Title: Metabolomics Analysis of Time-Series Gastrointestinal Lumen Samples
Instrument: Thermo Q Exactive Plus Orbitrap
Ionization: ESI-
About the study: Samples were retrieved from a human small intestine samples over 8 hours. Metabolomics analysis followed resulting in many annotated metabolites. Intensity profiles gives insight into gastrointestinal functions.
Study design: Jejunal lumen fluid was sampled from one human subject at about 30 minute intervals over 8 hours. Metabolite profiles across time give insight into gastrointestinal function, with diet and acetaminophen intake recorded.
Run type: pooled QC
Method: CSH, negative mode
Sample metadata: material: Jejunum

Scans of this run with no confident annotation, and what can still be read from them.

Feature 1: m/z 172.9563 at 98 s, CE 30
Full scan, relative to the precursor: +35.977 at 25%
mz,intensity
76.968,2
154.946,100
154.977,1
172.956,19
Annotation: Ion formula probably C7H3Cl2O-. Possibly formed in the source. (p = 0.88)

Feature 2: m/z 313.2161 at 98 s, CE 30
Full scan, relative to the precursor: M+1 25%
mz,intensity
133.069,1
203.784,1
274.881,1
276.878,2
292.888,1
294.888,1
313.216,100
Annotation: Ion formula probably C21H29O2-. This scan alone may not settle the call.

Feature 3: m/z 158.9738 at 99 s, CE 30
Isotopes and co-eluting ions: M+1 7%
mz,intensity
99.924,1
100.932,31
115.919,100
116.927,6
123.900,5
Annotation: Reads as inorganic or metal-containing ion. (p = 0.80)

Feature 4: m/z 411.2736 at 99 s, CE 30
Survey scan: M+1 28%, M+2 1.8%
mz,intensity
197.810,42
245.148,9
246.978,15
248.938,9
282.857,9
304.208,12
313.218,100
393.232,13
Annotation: Ion formula probably C23H39O6-. This scan alone may not settle the call.

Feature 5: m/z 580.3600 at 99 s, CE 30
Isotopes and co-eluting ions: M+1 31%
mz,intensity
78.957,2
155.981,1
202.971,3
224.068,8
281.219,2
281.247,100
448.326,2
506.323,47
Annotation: A weak lead: LPC 18:1, C26H52NO7P, [M+CH3COO]-. (p = 0.57).
Peaks: m/z 506.323 C25H49NO7P-; m/z 281.247 C18H33O2-; m/z 224.068 C7H15NO5P-

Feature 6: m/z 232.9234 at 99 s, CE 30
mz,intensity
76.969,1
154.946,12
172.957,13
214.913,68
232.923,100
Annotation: Reads as inorganic or metal-containing ion. This scan alone may not settle the call. (p = 0.78)

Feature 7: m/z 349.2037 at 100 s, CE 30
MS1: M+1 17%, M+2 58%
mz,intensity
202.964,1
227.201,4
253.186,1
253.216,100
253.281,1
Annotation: Candidate ion formulas, none certain: C17H33O5S- 0.11.

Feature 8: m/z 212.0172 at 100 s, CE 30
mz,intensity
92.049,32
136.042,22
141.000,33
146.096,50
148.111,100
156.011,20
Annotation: Not annotated.

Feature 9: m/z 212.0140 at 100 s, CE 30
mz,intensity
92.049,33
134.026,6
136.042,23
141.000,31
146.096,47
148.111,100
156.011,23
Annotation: No confident match or formula. The spectrum may be mixed.

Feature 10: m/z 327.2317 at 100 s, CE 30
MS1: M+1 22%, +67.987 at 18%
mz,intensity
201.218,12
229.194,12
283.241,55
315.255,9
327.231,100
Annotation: A weak lead: FA 22:6, C22H32O2, [M-H]-. (p = 0.60).
Peaks: m/z 327.231 C22H31O2- precursor; m/z 283.241 C21H31-; m/z 229.194 C17H25-

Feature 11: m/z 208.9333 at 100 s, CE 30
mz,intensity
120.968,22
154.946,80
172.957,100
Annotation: Composition C7H4Cl3O-; not identified further. This scan alone may not settle the call. (p = 0.96).
Peaks: m/z 172.957 C7H3Cl2O-

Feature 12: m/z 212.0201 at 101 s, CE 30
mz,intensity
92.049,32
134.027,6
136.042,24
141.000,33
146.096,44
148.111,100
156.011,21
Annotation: Not annotated. The spectrum may be mixed.

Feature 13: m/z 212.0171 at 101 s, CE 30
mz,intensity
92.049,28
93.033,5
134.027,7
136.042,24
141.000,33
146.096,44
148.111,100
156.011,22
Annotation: Not annotated. The spectrum may be mixed.

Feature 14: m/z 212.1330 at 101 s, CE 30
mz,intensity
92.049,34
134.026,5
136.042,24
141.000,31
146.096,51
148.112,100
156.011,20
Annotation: Unknown. The spectrum may be mixed.

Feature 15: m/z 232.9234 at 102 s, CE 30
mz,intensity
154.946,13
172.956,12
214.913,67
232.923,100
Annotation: Reads as inorganic or metal-containing ion. (p = 0.80)

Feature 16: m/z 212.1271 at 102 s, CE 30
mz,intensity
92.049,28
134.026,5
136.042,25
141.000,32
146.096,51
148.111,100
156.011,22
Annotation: Precursor loses CH2O2 + H2O to 148.111. The spectrum may be mixed.

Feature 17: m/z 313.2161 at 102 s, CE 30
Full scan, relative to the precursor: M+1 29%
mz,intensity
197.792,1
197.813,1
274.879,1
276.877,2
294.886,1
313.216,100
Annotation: Ion formula probably C21H29O2-.

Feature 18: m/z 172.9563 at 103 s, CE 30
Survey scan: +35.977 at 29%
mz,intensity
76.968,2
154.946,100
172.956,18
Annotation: Ion formula probably C7H3Cl2O-. Possibly formed in the source. (p = 0.88)

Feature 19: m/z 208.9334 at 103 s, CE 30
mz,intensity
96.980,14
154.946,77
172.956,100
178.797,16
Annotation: Ion C7H4Cl3O-, likely [M-H]- of C7H5Cl3O; structure open. (p = 0.76).
Peaks: m/z 172.956 C7H3Cl2O-

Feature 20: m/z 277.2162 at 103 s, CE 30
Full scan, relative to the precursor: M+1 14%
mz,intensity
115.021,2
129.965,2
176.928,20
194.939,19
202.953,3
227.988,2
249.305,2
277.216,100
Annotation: Ion formula probably C18H29O2-.

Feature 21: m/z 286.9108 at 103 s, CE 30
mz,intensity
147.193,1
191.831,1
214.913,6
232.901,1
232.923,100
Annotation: Reads as metal adduct ion. (p = 0.62)

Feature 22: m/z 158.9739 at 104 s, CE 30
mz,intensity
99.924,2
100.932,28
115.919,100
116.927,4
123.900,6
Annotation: Reads as inorganic or metal-containing ion. (p = 0.80)

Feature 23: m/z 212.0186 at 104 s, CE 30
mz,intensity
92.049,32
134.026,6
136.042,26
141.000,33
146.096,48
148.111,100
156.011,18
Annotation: No annotation. The spectrum may be mixed.

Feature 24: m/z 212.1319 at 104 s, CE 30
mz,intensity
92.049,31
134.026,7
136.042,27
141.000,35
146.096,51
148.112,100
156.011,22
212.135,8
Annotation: No annotation. The spectrum may be mixed.

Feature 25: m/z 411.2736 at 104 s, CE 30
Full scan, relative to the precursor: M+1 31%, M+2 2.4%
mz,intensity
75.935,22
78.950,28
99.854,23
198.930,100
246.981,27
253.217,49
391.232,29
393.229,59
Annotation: Ion formula probably C23H39O6-. This scan alone may not settle the call. Much of the strong signal is not assigned to this ion.

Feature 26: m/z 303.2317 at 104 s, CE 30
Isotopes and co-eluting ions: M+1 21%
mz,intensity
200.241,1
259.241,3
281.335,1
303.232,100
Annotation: Ion C20H31O2-, likely [M-H]- of C20H32O2; structure open. (p = 0.82).
Peaks: m/z 303.232 C20H31O2- precursor; m/z 259.241 C19H31-

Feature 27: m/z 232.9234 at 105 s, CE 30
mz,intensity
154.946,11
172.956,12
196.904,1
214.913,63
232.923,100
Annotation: Reads as inorganic or metal-containing ion. (p = 0.80)

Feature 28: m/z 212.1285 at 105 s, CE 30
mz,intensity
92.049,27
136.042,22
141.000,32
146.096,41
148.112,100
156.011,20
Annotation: Precursor loses CH2O2 + H2O to 148.112. The spectrum may be mixed.

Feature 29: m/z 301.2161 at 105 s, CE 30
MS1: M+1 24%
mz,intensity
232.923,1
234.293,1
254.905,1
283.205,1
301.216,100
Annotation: Ion formula probably C20H29O2-. This scan alone may not settle the call.
